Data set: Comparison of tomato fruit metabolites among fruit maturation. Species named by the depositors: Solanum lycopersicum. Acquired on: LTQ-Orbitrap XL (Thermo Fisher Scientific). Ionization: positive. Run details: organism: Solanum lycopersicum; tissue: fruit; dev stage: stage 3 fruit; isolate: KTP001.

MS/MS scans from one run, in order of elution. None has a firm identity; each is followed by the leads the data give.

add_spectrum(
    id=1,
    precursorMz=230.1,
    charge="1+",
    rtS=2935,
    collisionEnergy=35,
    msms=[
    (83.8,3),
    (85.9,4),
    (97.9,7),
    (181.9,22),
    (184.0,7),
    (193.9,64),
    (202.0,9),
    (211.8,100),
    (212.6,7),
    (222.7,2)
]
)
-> Tentative composition C10H16NO5+. This spectrum alone may not be enough to confirm it.

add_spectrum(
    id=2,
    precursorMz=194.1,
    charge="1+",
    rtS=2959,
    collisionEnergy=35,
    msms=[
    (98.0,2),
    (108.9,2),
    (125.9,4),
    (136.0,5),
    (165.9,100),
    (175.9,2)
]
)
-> Tentative composition C10H12NO3+. This spectrum alone may not be enough to confirm it.

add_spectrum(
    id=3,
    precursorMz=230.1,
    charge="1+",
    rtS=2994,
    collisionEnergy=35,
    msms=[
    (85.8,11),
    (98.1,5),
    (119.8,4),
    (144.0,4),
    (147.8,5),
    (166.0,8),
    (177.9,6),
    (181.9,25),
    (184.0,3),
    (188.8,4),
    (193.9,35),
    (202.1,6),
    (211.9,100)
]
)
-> Tentative composition C10H16NO5+. This spectrum alone may not be enough to confirm it.

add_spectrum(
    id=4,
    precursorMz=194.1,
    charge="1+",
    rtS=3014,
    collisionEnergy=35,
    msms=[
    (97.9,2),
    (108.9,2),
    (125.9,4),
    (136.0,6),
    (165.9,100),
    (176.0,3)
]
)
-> Tentative composition C10H12NO3+. This spectrum alone may not be enough to confirm it.

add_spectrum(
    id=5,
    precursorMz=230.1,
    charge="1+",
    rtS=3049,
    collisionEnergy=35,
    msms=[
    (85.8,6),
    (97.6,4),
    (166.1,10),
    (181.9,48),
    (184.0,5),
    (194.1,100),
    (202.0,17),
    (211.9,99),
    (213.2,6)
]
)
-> Tentative composition C10H16NO5+. This spectrum alone may not be enough to confirm it.

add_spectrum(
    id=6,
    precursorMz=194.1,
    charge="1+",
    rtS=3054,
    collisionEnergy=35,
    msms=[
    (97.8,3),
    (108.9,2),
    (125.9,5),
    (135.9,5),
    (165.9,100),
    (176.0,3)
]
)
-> Tentative composition C10H12NO3+. This spectrum alone may not be enough to confirm it.

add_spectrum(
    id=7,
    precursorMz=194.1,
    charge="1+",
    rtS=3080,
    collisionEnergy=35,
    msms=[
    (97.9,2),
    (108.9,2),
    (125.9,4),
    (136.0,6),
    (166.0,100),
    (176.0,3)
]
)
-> Tentative composition C10H12NO3+. This spectrum alone may not be enough to confirm it.

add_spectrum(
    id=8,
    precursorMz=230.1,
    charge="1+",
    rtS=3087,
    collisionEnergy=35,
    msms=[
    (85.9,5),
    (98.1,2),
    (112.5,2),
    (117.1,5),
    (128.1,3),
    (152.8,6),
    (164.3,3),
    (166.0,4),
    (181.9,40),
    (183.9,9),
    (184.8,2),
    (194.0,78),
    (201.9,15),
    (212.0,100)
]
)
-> Tentative composition C10H16NO5+. This spectrum alone may not be enough to confirm it.

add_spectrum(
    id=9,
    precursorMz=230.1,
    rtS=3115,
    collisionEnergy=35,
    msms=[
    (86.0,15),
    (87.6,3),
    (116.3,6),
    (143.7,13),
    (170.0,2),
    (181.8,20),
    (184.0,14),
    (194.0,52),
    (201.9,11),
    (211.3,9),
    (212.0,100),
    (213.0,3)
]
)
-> Tentative composition C10H16NO5+. This spectrum alone may not be enough to confirm it.

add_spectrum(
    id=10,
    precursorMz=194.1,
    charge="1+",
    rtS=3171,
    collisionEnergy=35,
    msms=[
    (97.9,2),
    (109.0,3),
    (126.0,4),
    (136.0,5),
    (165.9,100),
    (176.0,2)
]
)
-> Tentative composition C10H12NO3+. This spectrum alone may not be enough to confirm it.

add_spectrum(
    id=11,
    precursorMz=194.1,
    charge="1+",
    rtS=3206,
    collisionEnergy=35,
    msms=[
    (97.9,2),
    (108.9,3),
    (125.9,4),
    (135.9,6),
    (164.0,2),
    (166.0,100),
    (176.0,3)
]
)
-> Tentative composition C10H12NO3+. This spectrum alone may not be enough to confirm it.

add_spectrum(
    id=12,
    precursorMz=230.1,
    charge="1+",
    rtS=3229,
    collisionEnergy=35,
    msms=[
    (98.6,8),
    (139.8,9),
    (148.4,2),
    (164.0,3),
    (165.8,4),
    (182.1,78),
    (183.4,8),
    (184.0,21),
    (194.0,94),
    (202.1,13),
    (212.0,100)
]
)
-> Tentative composition C10H16NO5+. This spectrum alone may not be enough to confirm it.

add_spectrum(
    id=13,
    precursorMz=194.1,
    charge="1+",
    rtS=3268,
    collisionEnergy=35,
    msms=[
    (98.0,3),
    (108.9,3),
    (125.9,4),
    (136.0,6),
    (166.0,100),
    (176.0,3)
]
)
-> Tentative composition C10H12NO3+. This spectrum alone may not be enough to confirm it.

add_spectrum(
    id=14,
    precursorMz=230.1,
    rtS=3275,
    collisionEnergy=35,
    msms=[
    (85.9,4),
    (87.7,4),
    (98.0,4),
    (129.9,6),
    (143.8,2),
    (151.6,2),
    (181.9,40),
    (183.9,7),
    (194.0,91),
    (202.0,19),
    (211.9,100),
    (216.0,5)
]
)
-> Tentative composition C10H16NO5+. This spectrum alone may not be enough to confirm it.

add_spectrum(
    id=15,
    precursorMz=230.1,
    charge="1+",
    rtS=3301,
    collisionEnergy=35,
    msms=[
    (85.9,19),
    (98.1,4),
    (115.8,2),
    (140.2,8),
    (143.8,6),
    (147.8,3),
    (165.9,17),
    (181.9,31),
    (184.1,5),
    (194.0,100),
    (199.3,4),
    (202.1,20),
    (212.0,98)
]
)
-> Tentative composition C10H16NO5+. This spectrum alone may not be enough to confirm it.

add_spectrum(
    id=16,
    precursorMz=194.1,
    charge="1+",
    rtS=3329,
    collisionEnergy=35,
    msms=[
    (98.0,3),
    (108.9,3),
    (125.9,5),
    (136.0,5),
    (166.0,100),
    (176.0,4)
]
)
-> Tentative composition C10H12NO3+. This spectrum alone may not be enough to confirm it.

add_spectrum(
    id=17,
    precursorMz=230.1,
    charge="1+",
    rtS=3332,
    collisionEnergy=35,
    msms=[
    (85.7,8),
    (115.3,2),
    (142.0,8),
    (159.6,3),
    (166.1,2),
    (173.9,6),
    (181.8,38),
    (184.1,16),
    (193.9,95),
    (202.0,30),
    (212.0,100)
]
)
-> Tentative composition C10H16NO5+. This spectrum alone may not be enough to confirm it.

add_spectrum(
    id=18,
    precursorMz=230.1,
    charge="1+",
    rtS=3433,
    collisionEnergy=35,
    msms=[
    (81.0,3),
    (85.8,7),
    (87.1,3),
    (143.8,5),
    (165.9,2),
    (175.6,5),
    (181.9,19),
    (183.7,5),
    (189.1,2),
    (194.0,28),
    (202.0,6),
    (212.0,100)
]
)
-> Tentative composition C10H16NO5+. This spectrum alone may not be enough to confirm it.

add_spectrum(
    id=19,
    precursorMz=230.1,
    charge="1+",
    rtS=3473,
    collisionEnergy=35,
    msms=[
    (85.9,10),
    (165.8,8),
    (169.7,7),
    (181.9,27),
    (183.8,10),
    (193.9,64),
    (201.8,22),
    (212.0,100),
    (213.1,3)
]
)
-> Tentative composition C10H16NO5+. This spectrum alone may not be enough to confirm it.

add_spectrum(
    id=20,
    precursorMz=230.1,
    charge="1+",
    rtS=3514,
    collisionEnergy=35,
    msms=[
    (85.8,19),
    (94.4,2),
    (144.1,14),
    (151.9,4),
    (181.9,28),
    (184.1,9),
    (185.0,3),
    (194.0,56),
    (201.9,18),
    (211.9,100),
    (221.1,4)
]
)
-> Tentative composition C10H16NO5+. This spectrum alone may not be enough to confirm it.

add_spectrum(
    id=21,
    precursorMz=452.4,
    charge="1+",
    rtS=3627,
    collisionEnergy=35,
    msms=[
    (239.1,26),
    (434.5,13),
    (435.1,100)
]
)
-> Tentative composition C24H54NO6+. This spectrum alone may not be enough to confirm it.

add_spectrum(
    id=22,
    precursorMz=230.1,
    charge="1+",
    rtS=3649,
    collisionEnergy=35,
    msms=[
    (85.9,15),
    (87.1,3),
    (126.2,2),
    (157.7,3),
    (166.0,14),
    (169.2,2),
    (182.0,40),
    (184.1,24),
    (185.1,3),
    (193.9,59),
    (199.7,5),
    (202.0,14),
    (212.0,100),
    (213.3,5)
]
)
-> Tentative composition C10H16NO5+. This spectrum alone may not be enough to confirm it.

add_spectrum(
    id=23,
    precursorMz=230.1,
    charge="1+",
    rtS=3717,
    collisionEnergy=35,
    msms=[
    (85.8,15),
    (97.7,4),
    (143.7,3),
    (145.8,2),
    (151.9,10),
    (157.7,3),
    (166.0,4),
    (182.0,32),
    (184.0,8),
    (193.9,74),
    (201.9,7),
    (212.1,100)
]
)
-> Tentative composition C10H16NO5+. This spectrum alone may not be enough to confirm it.

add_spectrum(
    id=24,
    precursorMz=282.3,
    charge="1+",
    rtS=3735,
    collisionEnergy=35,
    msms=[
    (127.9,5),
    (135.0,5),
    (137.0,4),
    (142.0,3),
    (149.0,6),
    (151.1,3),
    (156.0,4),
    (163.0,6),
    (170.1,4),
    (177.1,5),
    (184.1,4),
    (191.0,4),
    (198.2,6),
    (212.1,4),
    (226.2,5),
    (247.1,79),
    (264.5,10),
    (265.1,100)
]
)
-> Tentative composition C18H36NO+. This spectrum alone may not be enough to confirm it.

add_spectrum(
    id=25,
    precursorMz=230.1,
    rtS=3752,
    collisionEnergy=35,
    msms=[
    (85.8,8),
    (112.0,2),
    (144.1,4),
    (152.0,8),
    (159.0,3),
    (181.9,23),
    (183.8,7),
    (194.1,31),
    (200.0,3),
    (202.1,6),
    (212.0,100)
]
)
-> Tentative composition C10H16NO5+. This spectrum alone may not be enough to confirm it.
